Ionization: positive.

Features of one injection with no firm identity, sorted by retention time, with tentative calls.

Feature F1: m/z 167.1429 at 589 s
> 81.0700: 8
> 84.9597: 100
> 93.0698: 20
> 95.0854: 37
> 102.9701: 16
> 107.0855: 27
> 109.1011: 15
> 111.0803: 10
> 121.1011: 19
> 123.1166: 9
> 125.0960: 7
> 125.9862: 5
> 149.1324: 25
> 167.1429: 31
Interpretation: Small ions: 149.1324 C11H17+, 121.1011 C9H13+, 107.0855 C8H11+, 95.0854 C7H11+, 93.0698 C7H9+.

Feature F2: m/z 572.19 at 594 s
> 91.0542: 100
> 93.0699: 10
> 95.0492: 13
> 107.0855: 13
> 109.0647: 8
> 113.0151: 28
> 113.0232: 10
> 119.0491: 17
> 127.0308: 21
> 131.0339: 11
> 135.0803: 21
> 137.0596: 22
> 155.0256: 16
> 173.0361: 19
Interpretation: Small ions: 137.0596 C8H9O2+, 135.0803 C9H11O+, 107.0855 C8H11+, 95.0492 C6H7O+, 91.0542 C7H7+. Commonly read as 91.0542 (benzyl or tropylium), though other structures fit.

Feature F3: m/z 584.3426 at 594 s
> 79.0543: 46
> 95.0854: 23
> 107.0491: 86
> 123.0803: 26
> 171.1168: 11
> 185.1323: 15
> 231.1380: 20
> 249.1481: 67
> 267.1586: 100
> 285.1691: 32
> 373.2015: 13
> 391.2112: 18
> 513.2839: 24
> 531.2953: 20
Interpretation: Small ions: 171.1168 C13H15+, 123.0803 C8H11O+, 107.0491 C7H7O+, 95.0854 C7H11+, 79.0543 C6H7+.

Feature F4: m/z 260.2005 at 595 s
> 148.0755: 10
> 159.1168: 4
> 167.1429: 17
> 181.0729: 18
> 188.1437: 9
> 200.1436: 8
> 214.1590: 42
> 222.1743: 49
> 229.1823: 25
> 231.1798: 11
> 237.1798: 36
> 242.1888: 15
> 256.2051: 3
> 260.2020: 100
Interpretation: Small ions: 167.1429 C11H19O+, 159.1168 C12H15+.

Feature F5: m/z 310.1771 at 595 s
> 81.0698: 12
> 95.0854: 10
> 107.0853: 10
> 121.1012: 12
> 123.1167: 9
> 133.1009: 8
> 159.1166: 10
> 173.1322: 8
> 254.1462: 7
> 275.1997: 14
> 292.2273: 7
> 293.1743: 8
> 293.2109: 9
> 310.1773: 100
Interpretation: Small ions: 159.1166 C12H15+, 121.1012 C9H13+, 107.0853 C8H11+, 95.0854 C7H11+, 81.0698 C6H9+.

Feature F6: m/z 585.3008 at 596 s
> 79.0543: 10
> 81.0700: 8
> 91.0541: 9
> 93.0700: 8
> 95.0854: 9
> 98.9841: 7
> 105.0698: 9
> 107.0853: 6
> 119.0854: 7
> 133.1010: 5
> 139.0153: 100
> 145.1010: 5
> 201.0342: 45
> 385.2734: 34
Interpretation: Small ions: 105.0698 C8H9+, 95.0854 C7H11+, 91.0541 C7H7+, 81.0700 C6H9+, 79.0543 C6H7+.

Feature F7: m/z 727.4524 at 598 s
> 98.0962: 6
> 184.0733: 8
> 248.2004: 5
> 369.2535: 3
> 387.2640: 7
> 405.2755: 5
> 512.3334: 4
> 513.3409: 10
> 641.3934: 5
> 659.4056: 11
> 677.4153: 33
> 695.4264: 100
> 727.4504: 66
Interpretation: Small ions: 98.0962 C6H12N+.

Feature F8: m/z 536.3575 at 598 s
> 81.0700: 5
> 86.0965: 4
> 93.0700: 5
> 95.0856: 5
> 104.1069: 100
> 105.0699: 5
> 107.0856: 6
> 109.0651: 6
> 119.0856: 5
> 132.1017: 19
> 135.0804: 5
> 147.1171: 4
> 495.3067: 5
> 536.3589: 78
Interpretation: Small ions: 132.1017 C6H14NO2+, 109.0651 C7H9O+, 107.0856 C8H11+, 104.1069 C5H14NO+, 95.0856 C7H11+. Commonly read as 104.1069 (choline), though other structures fit.

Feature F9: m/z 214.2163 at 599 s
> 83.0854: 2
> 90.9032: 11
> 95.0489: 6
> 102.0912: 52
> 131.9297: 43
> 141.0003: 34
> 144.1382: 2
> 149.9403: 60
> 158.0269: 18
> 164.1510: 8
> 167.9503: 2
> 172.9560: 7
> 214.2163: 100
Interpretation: Small ions: 102.0912 C5H12NO+.

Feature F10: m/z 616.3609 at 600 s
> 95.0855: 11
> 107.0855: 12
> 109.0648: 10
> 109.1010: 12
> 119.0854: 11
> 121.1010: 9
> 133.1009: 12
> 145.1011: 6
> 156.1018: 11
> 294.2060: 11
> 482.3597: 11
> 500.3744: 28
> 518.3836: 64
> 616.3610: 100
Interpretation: Small ions: 156.1018 C8H14NO2+, 119.0854 C9H11+, 109.1010 C8H13+, 107.0855 C8H11+, 95.0855 C7H11+.

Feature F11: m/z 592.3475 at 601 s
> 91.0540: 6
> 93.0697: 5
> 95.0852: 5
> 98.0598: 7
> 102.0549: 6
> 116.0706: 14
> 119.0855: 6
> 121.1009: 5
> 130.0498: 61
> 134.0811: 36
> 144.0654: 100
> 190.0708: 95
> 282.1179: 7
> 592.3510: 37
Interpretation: Small ions: 144.0654 C6H10NO3+, 134.0811 C5H12NO3+, 130.0498 C5H8NO3+, 116.0706 C5H10NO2+, 98.0598 C5H8NO+.

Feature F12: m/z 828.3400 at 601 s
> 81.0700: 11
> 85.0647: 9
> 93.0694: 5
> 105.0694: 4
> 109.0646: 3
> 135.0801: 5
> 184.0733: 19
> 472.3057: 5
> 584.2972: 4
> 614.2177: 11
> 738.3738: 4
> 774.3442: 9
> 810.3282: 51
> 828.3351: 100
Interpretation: Small ions: 135.0801 C9H11O+, 105.0694 C8H9+, 93.0694 C7H9+, 85.0647 C5H9O+, 81.0700 C6H9+.

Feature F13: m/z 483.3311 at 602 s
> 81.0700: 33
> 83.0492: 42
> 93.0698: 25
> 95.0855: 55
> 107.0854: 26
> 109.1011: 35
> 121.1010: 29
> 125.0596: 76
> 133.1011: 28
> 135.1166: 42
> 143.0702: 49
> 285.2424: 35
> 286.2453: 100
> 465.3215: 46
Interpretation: Small ions: 143.0702 C7H11O3+, 135.1166 C10H15+, 125.0596 C7H9O2+, 95.0855 C7H11+, 83.0492 C5H7O+.

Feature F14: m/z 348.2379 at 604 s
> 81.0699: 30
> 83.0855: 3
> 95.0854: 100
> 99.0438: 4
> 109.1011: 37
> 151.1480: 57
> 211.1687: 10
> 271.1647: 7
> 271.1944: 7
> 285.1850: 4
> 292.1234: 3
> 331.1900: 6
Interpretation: Small ions: 151.1480 C11H19+, 109.1011 C8H13+, 95.0854 C7H11+, 81.0699 C6H9+.

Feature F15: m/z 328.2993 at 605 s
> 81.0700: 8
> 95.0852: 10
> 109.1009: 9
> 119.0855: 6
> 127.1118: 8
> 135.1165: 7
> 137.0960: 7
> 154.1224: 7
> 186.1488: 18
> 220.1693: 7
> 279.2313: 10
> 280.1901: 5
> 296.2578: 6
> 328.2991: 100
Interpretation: Small ions: 135.1165 C10H15+, 127.1118 C8H15O+, 109.1009 C8H13+, 95.0852 C7H11+, 81.0700 C6H9+.
